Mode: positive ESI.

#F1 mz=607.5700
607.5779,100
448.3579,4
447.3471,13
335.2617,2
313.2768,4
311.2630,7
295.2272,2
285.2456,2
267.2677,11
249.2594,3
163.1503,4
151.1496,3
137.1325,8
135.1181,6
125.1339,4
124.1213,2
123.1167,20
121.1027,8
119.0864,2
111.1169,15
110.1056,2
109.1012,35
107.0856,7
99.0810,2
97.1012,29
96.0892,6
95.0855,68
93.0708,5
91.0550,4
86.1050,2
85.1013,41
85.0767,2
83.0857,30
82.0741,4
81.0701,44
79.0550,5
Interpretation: Small ions: 137.1325 C10H17+, 111.1169 C8H15+, 109.1012 C8H13+, 107.0856 C8H11+, 97.1012 C7H13+, 95.0855 C7H11+, 93.0708 C7H9+, 91.0550 C7H7+, 85.1013 C6H13+, 83.0857 C6H11+, 81.0701 C6H9+, 79.0550 C6H7+. Formula: undetermined. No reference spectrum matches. RT 572 s.

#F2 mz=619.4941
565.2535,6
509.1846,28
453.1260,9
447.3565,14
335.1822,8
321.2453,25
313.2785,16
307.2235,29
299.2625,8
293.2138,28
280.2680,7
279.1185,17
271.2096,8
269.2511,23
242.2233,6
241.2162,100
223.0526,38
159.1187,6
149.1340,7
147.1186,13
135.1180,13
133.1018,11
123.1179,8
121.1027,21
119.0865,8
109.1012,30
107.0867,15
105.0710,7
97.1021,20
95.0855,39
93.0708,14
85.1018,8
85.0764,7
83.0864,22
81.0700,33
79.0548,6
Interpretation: Best ion formula, uncertain: C36H68NaO6+. RT 573 s.
Fragment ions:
- 335.1822 C17H28NaO5+
- 307.2235 C17H32NaO3+
- 241.2162 C15H29O2+
- 133.1018 C10H13+
- 119.0865 C9H11+
- 109.1012 C8H13+
- 97.1021 C7H13+
- 95.0855 C7H11+
- 93.0708 C7H9+
- 85.1018 C6H13+
- 83.0864 C6H11+
- 81.0700 C6H9+
- 79.0548 C6H7+

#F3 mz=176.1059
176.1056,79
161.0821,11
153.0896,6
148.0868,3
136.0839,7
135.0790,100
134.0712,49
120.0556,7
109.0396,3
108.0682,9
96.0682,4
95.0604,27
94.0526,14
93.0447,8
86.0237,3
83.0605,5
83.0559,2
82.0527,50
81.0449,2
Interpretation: Small ions: 120.0556 C6H6N3+. Formula: undetermined. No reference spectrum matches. RT 573 s.

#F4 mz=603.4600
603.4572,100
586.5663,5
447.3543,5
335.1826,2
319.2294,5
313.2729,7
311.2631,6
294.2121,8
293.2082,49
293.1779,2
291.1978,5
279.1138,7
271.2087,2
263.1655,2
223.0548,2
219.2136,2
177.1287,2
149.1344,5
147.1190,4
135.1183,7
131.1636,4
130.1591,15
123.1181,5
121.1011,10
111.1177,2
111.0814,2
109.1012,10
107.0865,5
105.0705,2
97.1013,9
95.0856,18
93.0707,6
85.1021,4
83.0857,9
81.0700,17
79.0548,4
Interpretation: Best ion formula, uncertain: C35H64NaO6+. RT 575 s.
Fragment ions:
- 603.4572 C35H64NaO6+ (precursor)
- 313.2729 C19H37O3+
- 293.2082 C16H30NaO3+
- 111.0814 C7H11O+
- 109.1012 C8H13+
- 107.0865 C8H11+
- 97.1013 C7H13+
- 95.0856 C7H11+
- 93.0707 C7H9+
- 85.1021 C6H13+
- 83.0857 C6H11+
- 81.0700 C6H9+
- 79.0548 C6H7+

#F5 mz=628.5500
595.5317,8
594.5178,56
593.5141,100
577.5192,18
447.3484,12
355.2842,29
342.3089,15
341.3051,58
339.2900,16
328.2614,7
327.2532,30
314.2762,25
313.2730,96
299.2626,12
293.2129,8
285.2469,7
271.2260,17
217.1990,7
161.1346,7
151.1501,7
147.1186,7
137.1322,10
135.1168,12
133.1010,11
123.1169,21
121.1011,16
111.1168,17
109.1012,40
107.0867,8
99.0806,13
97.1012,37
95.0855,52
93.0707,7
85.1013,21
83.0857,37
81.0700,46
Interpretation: Best ion formula, uncertain: C37H74NO6+. RT 576 s.
Fragment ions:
- 593.5141 C37H69O5+ loss of H2O + NH3
- 355.2842 C21H39O4+
- 341.3051 C21H41O3+
- 339.2900 C21H39O3+
- 327.2532 C19H35O4+
- 313.2730 C19H37O3+
- 271.2260 C16H31O3+
- 137.1322 C10H17+
- 133.1010 C10H13+
- 111.1168 C8H15+
- 109.1012 C8H13+
- 99.0806 C6H11O+
- 97.1012 C7H13+
- 95.0855 C7H11+
- 93.0707 C7H9+
- 85.1013 C6H13+
- 83.0857 C6H11+
- 81.0700 C6H9+

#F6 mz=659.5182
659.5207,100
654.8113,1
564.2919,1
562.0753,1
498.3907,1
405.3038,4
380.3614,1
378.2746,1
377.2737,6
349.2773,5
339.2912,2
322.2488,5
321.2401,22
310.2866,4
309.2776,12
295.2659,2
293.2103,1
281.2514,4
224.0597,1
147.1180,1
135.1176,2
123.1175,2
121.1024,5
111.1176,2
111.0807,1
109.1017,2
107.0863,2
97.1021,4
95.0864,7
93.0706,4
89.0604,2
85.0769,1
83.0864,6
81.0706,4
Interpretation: Best ion formula, uncertain: C39H72NaO6+. A better scan would help confirm this. RT 577 s.
Fragment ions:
- 659.5207 C39H72NaO6+ (precursor)
- 339.2912 C21H39O3+
- 321.2401 C18H34NaO3+
- 111.1176 C8H15+
- 111.0807 C7H11O+
- 109.1017 C8H13+
- 107.0863 C8H11+
- 97.1021 C7H13+
- 95.0864 C7H11+
- 93.0706 C7H9+
- 83.0864 C6H11+
- 81.0706 C6H9+
Possible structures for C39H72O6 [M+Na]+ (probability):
- 7% CCCCCCC(O)CC=CCCCCCCCC(=O)OCCCOC(=O)CCCCCCCC=CCC(O)CCCCCC
- 3% CCCCCCCCC1OC1CCCCCCCC(=O)OCC(C)OC(=O)CCCCCCCC1OC1CCCCCCCC
- 90% none of these

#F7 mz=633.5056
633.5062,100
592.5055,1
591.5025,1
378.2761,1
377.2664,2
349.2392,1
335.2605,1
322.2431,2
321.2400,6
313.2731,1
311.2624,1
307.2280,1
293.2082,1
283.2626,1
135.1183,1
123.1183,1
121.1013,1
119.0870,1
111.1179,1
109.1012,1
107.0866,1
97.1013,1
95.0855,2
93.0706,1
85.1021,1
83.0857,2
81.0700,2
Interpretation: Ion C37H70NaO6+, likely [M+Na]+ of C37H70O6; structure open. Class: Glycerolipids. A better scan would help confirm this. RT 578 s.
Fragment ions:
- 633.5062 C37H70NaO6+ (precursor)
- 377.2664 C21H38NaO4+
- 321.2400 C18H34NaO3+
- 313.2731 C19H37O3+
- 307.2280 C19H31O3+
- 293.2082 C16H30NaO3+
- 283.2626 C18H35O2+
- 109.1012 C8H13+
- 97.1013 C7H13+
- 95.0855 C7H11+
- 93.0706 C7H9+
- 85.1021 C6H13+
- 83.0857 C6H11+
- 81.0700 C6H9+

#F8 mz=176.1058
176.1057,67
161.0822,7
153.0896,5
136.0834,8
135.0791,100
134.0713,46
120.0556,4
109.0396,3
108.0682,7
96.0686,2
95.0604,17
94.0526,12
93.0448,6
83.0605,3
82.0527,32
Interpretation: Best ion formula, uncertain: C11H14NO+. This spectrum alone may not be enough to confirm it. RT 579 s.

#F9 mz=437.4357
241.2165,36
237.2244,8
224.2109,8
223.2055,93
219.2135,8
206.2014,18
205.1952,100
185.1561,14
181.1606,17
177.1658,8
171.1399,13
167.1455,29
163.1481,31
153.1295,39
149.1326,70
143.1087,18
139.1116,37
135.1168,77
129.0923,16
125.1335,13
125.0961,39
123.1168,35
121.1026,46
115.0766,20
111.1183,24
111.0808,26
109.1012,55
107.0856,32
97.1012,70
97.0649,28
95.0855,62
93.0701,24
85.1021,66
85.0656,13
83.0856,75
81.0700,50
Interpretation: Formula candidates: C29H57O2+ (87% of fragment height). The first would be C29H56O2 as [M+H]+. Under C29H57O2+: fragments: 241.2165 C15H29O2+, 223.2055 C15H27O+, 205.1952 C15H25+, 163.1481 C12H19+, 149.1326 C11H17+, 139.1116 C9H15O+, 125.1335 C9H17+, 125.0961 C8H13O+, 111.0808 C7H11O+, 109.1012 C8H13+, 107.0856 C8H11+, 97.1012 C7H13+, 97.0649 C6H9O+, 95.0855 C7H11+, 93.0701 C7H9+, 85.1021 C6H13+, 85.0656 C5H9O+, 83.0856 C6H11+, 81.0700 C6H9+. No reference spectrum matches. RT 580 s.

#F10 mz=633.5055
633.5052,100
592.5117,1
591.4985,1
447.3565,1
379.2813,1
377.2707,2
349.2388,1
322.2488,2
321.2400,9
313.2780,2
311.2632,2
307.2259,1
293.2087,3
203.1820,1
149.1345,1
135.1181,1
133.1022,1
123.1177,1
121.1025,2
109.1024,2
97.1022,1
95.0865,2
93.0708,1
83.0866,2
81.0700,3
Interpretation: [M+H]+ of C34H68N2O8; a weak lead is rhizochalin, CC(N)C(O)CCCCCCCC(=O)CCCCCCCCCCCCCCC(OC1OC(CO)C(O)C(O)C1O)C(C)N or something close to it. A better scan would help confirm this. RT 584 s.
Fragment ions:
- 633.5052 C34H69N2O8+ (precursor)
- 379.2813 C18H39N2O6+
- 322.2488 C20H34O3+•
- 321.2400 C15H33N2O5+
- 313.2780 C22H35N+•
- 307.2259 C19H31O3+
- 293.2087 C13H29N2O5+
- 93.0708 C7H9+
- 81.0700 C6H9+
Possible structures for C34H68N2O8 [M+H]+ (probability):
- 53% rhizochalin, CC(N)C(O)CCCCCCCC(=O)CCCCCCCCCCCCCCC(OC1OC(CO)C(O)C(O)C1O)C(C)N
- 47% none of these

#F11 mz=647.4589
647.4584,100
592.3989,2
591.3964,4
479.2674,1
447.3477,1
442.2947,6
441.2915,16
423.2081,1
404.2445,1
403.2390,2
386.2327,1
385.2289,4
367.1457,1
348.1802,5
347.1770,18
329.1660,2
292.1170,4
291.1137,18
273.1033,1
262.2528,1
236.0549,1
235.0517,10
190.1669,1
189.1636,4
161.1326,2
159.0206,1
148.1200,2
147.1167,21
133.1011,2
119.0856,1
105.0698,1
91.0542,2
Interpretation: [M+H]+ of C42H63O3P; best candidate, uncertain: Irgafos 168, CC(C)(C)c1ccc(OP(Oc2ccc(C(C)(C)C)cc2C(C)(C)C)Oc2ccc(C(C)(C)C)cc2C(C)(C)C)c(C(C)(C)C)c1. RT 584 s.
Fragment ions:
- 647.4584 C42H64O3P+ (precursor)
- 591.3964 C38H56O3P+ loss of C4H8
- 423.2081 C26H32O3P+
- 403.2390 C24H36O3P+
- 367.1457 C22H24O3P+
- 347.1770 C20H28O3P+
- 291.1137 C16H20O3P+
- 235.0517 C12H12O3P+
- 189.1636 C14H21+
- 161.1326 C12H17+
- 147.1167 C11H15+
- 133.1011 C10H13+
- 105.0698 C8H9+
- 91.0542 C7H7+
Possible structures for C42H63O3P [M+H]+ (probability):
- 60% Irgafos 168, CC(C)(C)c1ccc(OP(Oc2ccc(C(C)(C)C)cc2C(C)(C)C)Oc2ccc(C(C)(C)C)cc2C(C)(C)C)c(C(C)(C)C)c1
- 4% tris(3,5-ditert-butylphenyl) phosphite, CC(C)(C)c1cc(OP(Oc2cc(C(C)(C)C)cc(C(C)(C)C)c2)Oc2cc(C(C)(C)C)cc(C(C)(C)C)c2)cc(C(C)(C)C)c1
- 36% none of these

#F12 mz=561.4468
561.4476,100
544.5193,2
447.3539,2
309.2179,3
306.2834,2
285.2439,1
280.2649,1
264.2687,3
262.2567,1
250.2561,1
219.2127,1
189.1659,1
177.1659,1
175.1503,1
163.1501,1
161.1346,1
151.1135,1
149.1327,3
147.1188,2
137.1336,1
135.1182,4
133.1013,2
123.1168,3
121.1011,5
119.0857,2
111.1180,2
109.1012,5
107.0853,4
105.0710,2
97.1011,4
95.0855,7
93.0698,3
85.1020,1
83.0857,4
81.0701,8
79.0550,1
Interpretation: Best ion formula, uncertain: C33H62NaO5+. RT 586 s.
Fragment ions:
- 561.4476 C33H62NaO5+ (precursor)
- 285.2439 C17H33O3+
- 149.1327 C11H17+
- 133.1013 C10H13+
- 119.0857 C9H11+
- 109.1012 C8H13+
- 107.0853 C8H11+
- 97.1011 C7H13+
- 95.0855 C7H11+
- 93.0698 C7H9+
- 85.1020 C6H13+
- 83.0857 C6H11+
- 81.0701 C6H9+
- 79.0550 C6H7+

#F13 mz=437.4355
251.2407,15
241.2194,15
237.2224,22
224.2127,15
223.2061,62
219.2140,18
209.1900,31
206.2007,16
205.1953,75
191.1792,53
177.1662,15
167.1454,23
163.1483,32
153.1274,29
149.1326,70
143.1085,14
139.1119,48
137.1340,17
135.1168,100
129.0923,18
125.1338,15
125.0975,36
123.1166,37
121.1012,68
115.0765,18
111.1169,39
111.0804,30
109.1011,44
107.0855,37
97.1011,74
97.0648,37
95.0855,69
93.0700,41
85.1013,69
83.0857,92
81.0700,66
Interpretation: Formula candidates: C29H57O2+ (96% of fragment height). Under C29H57O2+: peaks explained: 237.2224 C16H29O+, 223.2061 C15H27O+, 209.1900 C14H25O+, 205.1953 C15H25+, 191.1792 C14H23+, 163.1483 C12H19+, 153.1274 C10H17O+, 149.1326 C11H17+, 139.1119 C9H15O+, 111.1169 C8H15+, 111.0804 C7H11O+, 109.1011 C8H13+, 107.0855 C8H11+, 97.1011 C7H13+, 97.0648 C6H9O+, 95.0855 C7H11+, 93.0700 C7H9+, 85.1013 C6H13+, 83.0857 C6H11+, 81.0700 C6H9+. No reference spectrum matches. RT 587 s.

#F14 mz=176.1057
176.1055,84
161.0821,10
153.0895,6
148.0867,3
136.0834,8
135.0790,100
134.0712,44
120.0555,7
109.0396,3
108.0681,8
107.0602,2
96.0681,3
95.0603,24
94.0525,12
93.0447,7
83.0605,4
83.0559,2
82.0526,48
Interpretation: Small ions: 134.0712 C7H8N3+, 120.0555 C6H6N3+. Formula: undetermined. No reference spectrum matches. RT 591 s.

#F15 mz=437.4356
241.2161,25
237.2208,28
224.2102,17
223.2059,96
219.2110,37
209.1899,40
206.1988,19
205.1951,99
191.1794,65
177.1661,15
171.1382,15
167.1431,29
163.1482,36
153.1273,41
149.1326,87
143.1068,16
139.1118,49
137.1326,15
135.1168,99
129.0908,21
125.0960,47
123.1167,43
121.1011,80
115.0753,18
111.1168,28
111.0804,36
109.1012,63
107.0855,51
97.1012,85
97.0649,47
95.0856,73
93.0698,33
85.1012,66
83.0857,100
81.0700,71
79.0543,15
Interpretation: Formula candidates: C29H57O2+ (100% of fragment height). Under C29H57O2+: main product ions: 241.2161 C15H29O2+, 237.2208 C16H29O+, 223.2059 C15H27O+, 219.2110 C16H27+, 209.1899 C14H25O+, 205.1951 C15H25+, 191.1794 C14H23+, 171.1382 C10H19O2+, 167.1431 C11H19O+, 163.1482 C12H19+, 153.1273 C10H17O+, 149.1326 C11H17+, 143.1068 C8H15O2+, 139.1118 C9H15O+, 137.1326 C10H17+, 129.0908 C7H13O2+, 125.0960 C8H13O+, 115.0753 C6H11O2+, 111.1168 C8H15+, 111.0804 C7H11O+, 109.1012 C8H13+, 107.0855 C8H11+, 97.1012 C7H13+, 97.0649 C6H9O+, 95.0856 C7H11+, 93.0698 C7H9+, 85.1012 C6H13+, 83.0857 C6H11+, 81.0700 C6H9+, 79.0543 C6H7+. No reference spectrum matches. RT 592 s.

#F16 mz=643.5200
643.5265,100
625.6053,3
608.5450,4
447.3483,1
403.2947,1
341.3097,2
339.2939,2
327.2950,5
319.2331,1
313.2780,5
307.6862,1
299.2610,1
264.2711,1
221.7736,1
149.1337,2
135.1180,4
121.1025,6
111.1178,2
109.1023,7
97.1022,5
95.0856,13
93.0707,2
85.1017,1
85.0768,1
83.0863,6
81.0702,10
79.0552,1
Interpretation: Small ions: 111.1178 C8H15+, 95.0856 C7H11+, 93.0707 C7H9+, 85.1017 C6H13+, 85.0768 C4H9N2+, 83.0863 C6H11+, 81.0702 C6H9+. Formula: undetermined. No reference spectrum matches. RT 595 s.

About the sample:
Organisms in the study include: Homo sapiens, Propionibacterium acnes
Mass spectrometer: Q Exactive
Preparation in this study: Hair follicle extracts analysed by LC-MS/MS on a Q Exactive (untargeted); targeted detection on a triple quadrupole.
Study: hair follicles propimycin detection
Accession: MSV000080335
